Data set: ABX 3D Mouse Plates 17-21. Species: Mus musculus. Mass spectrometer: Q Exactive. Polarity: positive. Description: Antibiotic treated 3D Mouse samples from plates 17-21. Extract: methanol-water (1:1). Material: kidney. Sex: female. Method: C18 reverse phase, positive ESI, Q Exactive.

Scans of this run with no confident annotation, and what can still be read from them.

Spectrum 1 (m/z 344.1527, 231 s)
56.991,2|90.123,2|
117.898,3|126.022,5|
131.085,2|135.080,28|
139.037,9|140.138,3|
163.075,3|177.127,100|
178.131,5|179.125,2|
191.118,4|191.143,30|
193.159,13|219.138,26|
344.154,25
Formula candidates: C16H26NO5S+ (70% of fragment height). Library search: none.

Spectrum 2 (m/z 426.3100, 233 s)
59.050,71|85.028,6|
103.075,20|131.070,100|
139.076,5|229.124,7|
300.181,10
By mass alone: 139.076 C8H11O2+, 131.070 C6H11O3+, 103.075 C5H11O2+, 85.028 C4H5O2+, 59.050 C3H7O+. Formula: undetermined. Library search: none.

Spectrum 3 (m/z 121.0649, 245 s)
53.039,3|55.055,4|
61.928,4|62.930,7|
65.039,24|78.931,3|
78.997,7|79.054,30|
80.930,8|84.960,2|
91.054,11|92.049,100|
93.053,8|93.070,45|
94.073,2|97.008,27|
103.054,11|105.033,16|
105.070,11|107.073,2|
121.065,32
Composition C8H9O+; not identified further.

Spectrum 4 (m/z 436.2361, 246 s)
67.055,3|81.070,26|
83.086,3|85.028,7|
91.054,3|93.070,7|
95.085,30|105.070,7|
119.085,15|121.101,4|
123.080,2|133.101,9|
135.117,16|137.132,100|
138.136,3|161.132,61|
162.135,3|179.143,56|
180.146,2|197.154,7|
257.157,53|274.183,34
Neutral losses: C6H10O5 to 274.183. By mass alone: 161.132 C12H17+, 137.132 C10H17+, 135.117 C10H15+, 133.101 C10H13+, 119.085 C9H11+, 105.070 C8H9+, 95.085 C7H11+, 93.070 C7H9+, 85.028 C4H5O2+, 81.070 C6H9+. Formula candidates: C20H38NO7S+ (96% of fragment height). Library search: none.

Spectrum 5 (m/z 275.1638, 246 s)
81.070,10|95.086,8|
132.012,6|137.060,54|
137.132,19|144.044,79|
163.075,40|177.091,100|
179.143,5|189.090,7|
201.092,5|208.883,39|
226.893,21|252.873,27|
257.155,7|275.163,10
Tentative composition C17H23O3+. Estimated probability 0.75.
Peaks:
  81.070 = C6H9+ (loss of C11H14O3)
  95.086 = C7H11+ (loss of C10H12O3)
  137.060 = C8H9O2+ (loss of C9H14O)
  137.132 = C10H17+ (loss of C7H6O3)
  163.075 = C10H11O2+ (loss of C7H12O)
  177.091 = C11H13O2+ (loss of C6H10O)
  179.143 = C12H19O+ (loss of C5H4O2)
  189.090 = C12H13O2+ (loss of C5H10O)
  257.155 = C17H21O2+ (loss of H2O)
  275.163 = C17H23O3+ precursor

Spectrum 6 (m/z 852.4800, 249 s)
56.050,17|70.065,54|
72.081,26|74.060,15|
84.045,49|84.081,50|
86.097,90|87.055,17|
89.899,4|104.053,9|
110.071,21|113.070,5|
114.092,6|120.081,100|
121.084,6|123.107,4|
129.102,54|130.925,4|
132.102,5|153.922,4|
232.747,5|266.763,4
By mass alone: 129.102 C6H13N2O+, 120.081 C8H10N+, 114.092 C6H12NO+, 110.071 C5H8N3+, 87.055 C3H7N2O+, 86.097 C5H12N+, 84.081 C5H10N+, 84.045 C4H6NO+, 74.060 C3H8NO+, 72.081 C4H10N+, 70.065 C4H8N+, 56.050 C3H6N+. Often a marker: 120.081 (phenylalanine immonium), 110.071 (histidine immonium), 86.097 (leucine or isoleucine immonium); isomers are possible. Formula: undetermined. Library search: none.

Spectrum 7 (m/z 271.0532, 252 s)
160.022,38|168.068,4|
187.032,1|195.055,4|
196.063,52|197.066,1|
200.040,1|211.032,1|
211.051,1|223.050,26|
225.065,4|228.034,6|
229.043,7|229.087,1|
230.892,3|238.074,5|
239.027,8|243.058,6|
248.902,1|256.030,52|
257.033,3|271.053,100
Tentative composition C14H11N2O2S+. Estimated probability 0.54.
Peaks:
  160.022 = C9H6NS+ (loss of C5H5NO2)
  195.055 = C12H7N2O+ (loss of C2H4OS)
  196.063 = C12H8N2O+•
  223.050 = C13H7N2O2+ (loss of CH4S)
  225.065 = C13H9N2O2+ (loss of CH2S)
  228.034 = C12H8N2OS+•
  229.043 = C12H9N2OS+ (loss of C2H2O)
  239.027 = C13H7N2OS+ (loss of CH4O)
  243.058 = C13H11N2OS+ (loss of CO)
  256.030 = C13H8N2O2S+•
  271.053 = C14H11N2O2S+ precursor

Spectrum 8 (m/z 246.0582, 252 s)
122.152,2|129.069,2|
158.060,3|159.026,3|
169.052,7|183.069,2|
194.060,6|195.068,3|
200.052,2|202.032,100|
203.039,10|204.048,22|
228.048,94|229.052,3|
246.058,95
C13H12NO2S+; most likely C13H11NO2S as [M+H]+. No structure assigned. Estimated probability 0.86.
Peaks:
  194.060 = C13H8NO+ (loss of H4OS)
  202.032 = C11H8NOS+ (loss of C2H4O)
  204.048 = C11H10NOS+ (loss of C2H2O)
  228.048 = C13H10NOS+ (loss of H2O)
  246.058 = C13H12NO2S+ precursor

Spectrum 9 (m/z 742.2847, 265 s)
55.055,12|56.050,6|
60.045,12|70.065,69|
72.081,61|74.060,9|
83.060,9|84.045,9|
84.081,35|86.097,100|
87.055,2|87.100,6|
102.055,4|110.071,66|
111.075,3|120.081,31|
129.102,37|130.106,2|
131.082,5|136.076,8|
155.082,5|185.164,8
By mass alone: 155.082 C7H11N2O2+, 129.102 C6H13N2O+, 120.081 C8H10N+, 110.071 C5H8N3+, 86.097 C5H12N+, 84.081 C5H10N+, 84.045 C4H6NO+, 83.060 C4H7N2+, 74.060 C3H8NO+, 72.081 C4H10N+, 70.065 C4H8N+, 60.045 C2H6NO+, 56.050 C3H6N+, 55.055 C4H7+. Often a marker: 120.081 (phenylalanine immonium), 110.071 (histidine immonium), 86.097 (leucine or isoleucine immonium); isomers are possible. Formula: undetermined. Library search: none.

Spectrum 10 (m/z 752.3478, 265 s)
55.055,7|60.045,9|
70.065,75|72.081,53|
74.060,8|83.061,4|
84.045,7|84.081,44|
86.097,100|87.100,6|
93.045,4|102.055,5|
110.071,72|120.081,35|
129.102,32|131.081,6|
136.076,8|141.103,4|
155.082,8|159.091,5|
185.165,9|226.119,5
By mass alone: 155.082 C7H11N2O2+, 136.076 C8H10NO+, 131.081 C5H11N2O2+, 129.102 C6H13N2O+, 120.081 C8H10N+, 110.071 C5H8N3+, 102.055 C4H8NO2+, 86.097 C5H12N+, 84.081 C5H10N+, 84.045 C4H6NO+, 74.060 C3H8NO+, 72.081 C4H10N+, 70.065 C4H8N+, 60.045 C2H6NO+, 55.055 C4H7+. Often a marker: 120.081 (phenylalanine immonium), 110.071 (histidine immonium), 86.097 (leucine or isoleucine immonium); isomers are possible. Formula: undetermined. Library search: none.

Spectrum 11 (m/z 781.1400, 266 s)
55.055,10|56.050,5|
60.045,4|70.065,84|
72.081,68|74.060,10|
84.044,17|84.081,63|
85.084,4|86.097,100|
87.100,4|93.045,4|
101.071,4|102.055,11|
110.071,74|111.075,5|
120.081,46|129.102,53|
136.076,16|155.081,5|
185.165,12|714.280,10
By mass alone: 136.076 C8H10NO+, 129.102 C6H13N2O+, 120.081 C8H10N+, 110.071 C5H8N3+, 102.055 C4H8NO2+, 86.097 C5H12N+, 84.081 C5H10N+, 84.044 C4H6NO+, 74.060 C3H8NO+, 72.081 C4H10N+, 70.065 C4H8N+, 56.050 C3H6N+, 55.055 C4H7+. Often a marker: 136.076 (tyrosine immonium), 120.081 (phenylalanine immonium), 110.071 (histidine immonium); isomers are possible. Formula: undetermined. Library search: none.

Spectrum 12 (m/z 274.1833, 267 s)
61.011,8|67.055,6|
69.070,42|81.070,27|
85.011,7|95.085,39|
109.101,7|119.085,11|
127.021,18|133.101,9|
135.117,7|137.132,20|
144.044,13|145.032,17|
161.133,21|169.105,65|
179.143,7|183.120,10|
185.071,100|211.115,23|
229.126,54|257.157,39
Composition C14H28NO2S+; not identified further. Estimated probability 0.93.
Peaks:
  61.011 = C2H5S+
  67.055 = C5H7+
  69.070 = C5H9+
  81.070 = C6H9+ (loss of C8H19NO2S)
  85.011 = C4H5S+ (loss of C10H23NO2)
  95.085 = C7H11+ (loss of C7H17NO2S)
  109.101 = C8H13+ (loss of C6H15NO2S)
  119.085 = C9H11+ (loss of C5H17NO2S)
  127.021 = C6H7OS+ (loss of C8H21NO)
  133.101 = C10H13+ (loss of C4H15NO2S)
  135.117 = C10H15+ (loss of C4H13NO2S)
  137.132 = C10H17+ (loss of C4H11NO2S)
  145.032 = C6H9O2S+ (loss of C8H19N)
  161.133 = C12H17+ (loss of C2H11NO2S)
  169.105 = C10H17S+ (loss of C4H11NO2)
  179.143 = C12H19O+ (loss of C2H9NOS)
  183.120 = C11H19S+ (loss of C3H9NO2)
  211.115 = C12H19OS+ (loss of C2H9NO)
  229.126 = C12H21O2S+ (loss of C2H7N)
  257.157 = C14H25O2S+ (loss of NH3)

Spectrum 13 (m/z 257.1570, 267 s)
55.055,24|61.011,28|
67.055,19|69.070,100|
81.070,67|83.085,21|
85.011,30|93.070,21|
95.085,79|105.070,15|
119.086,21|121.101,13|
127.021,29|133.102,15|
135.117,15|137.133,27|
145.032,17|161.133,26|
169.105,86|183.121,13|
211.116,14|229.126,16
Tentative composition C14H25O2S+. Estimated probability 0.72.
Peaks:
  55.055 = C4H7+
  61.011 = C2H5S+ (loss of C12H20O2)
  67.055 = C5H7+ (loss of C9H18O2S)
  69.070 = C5H9+ (loss of C9H16O2S)
  81.070 = C6H9+ (loss of C8H16O2S)
  83.085 = C6H11+ (loss of C8H14O2S)
  85.011 = C4H5S+ (loss of C10H20O2)
  93.070 = C7H9+ (loss of C7H16O2S)
  95.085 = C7H11+ (loss of C7H14O2S)
  105.070 = C8H9+ (loss of C6H16O2S)
  119.086 = C9H11+ (loss of C5H14O2S)
  121.101 = C9H13+ (loss of C5H12O2S)
  127.021 = C6H7OS+ (loss of C8H18O)
  133.102 = C10H13+ (loss of C4H12O2S)
  135.117 = C10H15+ (loss of C4H10O2S)
  137.133 = C10H17+ (loss of C4H8O2S)
  145.032 = C6H9O2S+ (loss of C8H16)
  161.133 = C12H17+ (loss of C2H8O2S)
  169.105 = C10H17S+ (loss of C4H8O2)
  183.121 = C11H19S+ (loss of C3H6O2)
  211.116 = C12H19OS+ (loss of C2H6O)
  229.126 = C12H21O2S+ (loss of C2H4)

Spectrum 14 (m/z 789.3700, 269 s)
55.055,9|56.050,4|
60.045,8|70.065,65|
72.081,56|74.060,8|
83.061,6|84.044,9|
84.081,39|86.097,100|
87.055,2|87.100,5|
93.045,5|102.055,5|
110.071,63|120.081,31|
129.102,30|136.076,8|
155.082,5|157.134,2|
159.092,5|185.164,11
By mass alone: 136.076 C8H10NO+, 129.102 C6H13N2O+, 120.081 C8H10N+, 110.071 C5H8N3+, 86.097 C5H12N+, 84.081 C5H10N+, 84.044 C4H6NO+, 83.061 C4H7N2+, 74.060 C3H8NO+, 72.081 C4H10N+, 70.065 C4H8N+, 60.045 C2H6NO+, 55.055 C4H7+. Often a marker: 120.081 (phenylalanine immonium), 110.071 (histidine immonium), 86.097 (leucine or isoleucine immonium); isomers are possible. Formula: undetermined. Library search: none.

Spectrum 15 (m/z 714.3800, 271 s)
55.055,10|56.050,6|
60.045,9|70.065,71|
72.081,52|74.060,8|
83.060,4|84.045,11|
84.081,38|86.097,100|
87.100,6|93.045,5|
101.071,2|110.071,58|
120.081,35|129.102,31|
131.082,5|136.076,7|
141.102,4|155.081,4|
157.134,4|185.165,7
By mass alone: 136.076 C8H10NO+, 129.102 C6H13N2O+, 120.081 C8H10N+, 110.071 C5H8N3+, 93.045 C5H5N2+, 86.097 C5H12N+, 84.081 C5H10N+, 84.045 C4H6NO+, 74.060 C3H8NO+, 72.081 C4H10N+, 70.065 C4H8N+, 60.045 C2H6NO+, 56.050 C3H6N+, 55.055 C4H7+. Often a marker: 120.081 (phenylalanine immonium), 110.071 (histidine immonium), 86.097 (leucine or isoleucine immonium); isomers are possible. Formula: undetermined. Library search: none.

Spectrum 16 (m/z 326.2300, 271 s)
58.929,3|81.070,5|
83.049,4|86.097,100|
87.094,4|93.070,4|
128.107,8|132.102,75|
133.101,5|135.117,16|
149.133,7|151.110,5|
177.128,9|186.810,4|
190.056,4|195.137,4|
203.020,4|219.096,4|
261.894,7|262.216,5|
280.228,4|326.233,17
By mass alone: 132.102 C6H14NO2+, 128.107 C7H14NO+, 86.097 C5H12N+, 81.070 C6H9+. Often a marker: 86.097 (leucine or isoleucine immonium); isomers are possible. Formula: undetermined. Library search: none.

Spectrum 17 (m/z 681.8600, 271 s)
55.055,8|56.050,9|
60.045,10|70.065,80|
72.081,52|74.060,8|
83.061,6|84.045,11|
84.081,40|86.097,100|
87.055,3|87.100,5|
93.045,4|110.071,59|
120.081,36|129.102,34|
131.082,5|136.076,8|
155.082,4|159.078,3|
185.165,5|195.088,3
By mass alone: 136.076 C8H10NO+, 129.102 C6H13N2O+, 120.081 C8H10N+, 110.071 C5H8N3+, 86.097 C5H12N+, 84.081 C5H10N+, 84.045 C4H6NO+, 83.061 C4H7N2+, 74.060 C3H8NO+, 72.081 C4H10N+, 70.065 C4H8N+, 60.045 C2H6NO+, 56.050 C3H6N+, 55.055 C4H7+. Often a marker: 120.081 (phenylalanine immonium), 110.071 (histidine immonium), 86.097 (leucine or isoleucine immonium); isomers are possible. Formula: undetermined. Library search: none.

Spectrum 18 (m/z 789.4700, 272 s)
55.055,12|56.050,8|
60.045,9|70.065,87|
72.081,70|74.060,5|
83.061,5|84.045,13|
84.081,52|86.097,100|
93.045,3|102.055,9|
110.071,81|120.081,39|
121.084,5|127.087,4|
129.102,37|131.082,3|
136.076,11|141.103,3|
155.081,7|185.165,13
By mass alone: 136.076 C8H10NO+, 129.102 C6H13N2O+, 120.081 C8H10N+, 110.071 C5H8N3+, 102.055 C4H8NO2+, 86.097 C5H12N+, 84.081 C5H10N+, 84.045 C4H6NO+, 72.081 C4H10N+, 70.065 C4H8N+, 60.045 C2H6NO+, 56.050 C3H6N+, 55.055 C4H7+. Often a marker: 120.081 (phenylalanine immonium), 110.071 (histidine immonium), 86.097 (leucine or isoleucine immonium); isomers are possible. Formula: undetermined. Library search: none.

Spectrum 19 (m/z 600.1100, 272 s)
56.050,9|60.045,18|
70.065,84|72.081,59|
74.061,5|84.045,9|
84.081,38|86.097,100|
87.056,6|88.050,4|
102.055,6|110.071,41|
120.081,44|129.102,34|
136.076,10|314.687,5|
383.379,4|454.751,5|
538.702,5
By mass alone: 136.076 C8H10NO+, 120.081 C8H10N+, 110.071 C5H8N3+, 102.055 C4H8NO2+, 87.056 C3H7N2O+, 86.097 C5H12N+, 84.081 C5H10N+, 84.045 C4H6NO+, 72.081 C4H10N+, 70.065 C4H8N+, 60.045 C2H6NO+, 56.050 C3H6N+. Often a marker: 120.081 (phenylalanine immonium), 110.071 (histidine immonium), 86.097 (leucine or isoleucine immonium); isomers are possible. Formula: undetermined. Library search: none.

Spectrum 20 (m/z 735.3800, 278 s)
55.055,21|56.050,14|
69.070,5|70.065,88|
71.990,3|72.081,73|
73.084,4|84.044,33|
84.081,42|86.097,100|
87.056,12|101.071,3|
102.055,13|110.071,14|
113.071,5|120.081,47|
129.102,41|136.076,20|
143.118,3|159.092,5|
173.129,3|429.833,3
By mass alone: 136.076 C8H10NO+, 129.102 C6H13N2O+, 120.081 C8H10N+, 113.071 C5H9N2O+, 110.071 C5H8N3+, 102.055 C4H8NO2+, 87.056 C3H7N2O+, 86.097 C5H12N+, 84.081 C5H10N+, 84.044 C4H6NO+, 72.081 C4H10N+, 70.065 C4H8N+, 69.070 C5H9+, 56.050 C3H6N+, 55.055 C4H7+. Often a marker: 136.076 (tyrosine immonium), 120.081 (phenylalanine immonium), 86.097 (leucine or isoleucine immonium); isomers are possible. Formula candidates: C48H51N2O5+ (90% of fragment height). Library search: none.

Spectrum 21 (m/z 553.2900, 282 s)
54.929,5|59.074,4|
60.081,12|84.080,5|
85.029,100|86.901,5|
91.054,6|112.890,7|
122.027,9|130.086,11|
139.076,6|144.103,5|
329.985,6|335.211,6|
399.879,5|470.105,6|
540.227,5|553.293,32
By mass alone: 139.076 C8H11O2+, 130.086 C6H12NO2+, 91.054 C7H7+, 85.029 C4H5O2+, 84.080 C5H10N+, 60.081 C3H10N+. Often a marker: 85.029 (the acylcarnitine marker); isomers are possible. Formula candidates: C31H41N2O7+ (53% of fragment height). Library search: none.

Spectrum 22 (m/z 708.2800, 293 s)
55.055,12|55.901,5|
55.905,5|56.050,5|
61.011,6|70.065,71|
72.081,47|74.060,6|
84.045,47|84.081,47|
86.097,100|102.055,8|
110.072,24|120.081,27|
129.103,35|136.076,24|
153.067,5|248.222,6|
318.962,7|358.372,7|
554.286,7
By mass alone: 129.103 C6H13N2O+, 120.081 C8H10N+, 102.055 C4H8NO2+, 86.097 C5H12N+, 84.081 C5H10N+, 84.045 C4H6NO+, 74.060 C3H8NO+, 72.081 C4H10N+, 70.065 C4H8N+, 56.050 C3H6N+, 55.055 C4H7+. Often a marker: 120.081 (phenylalanine immonium), 86.097 (leucine or isoleucine immonium), 84.081 (lysine or pipecolate immonium); isomers are possible. Formula: undetermined. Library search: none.
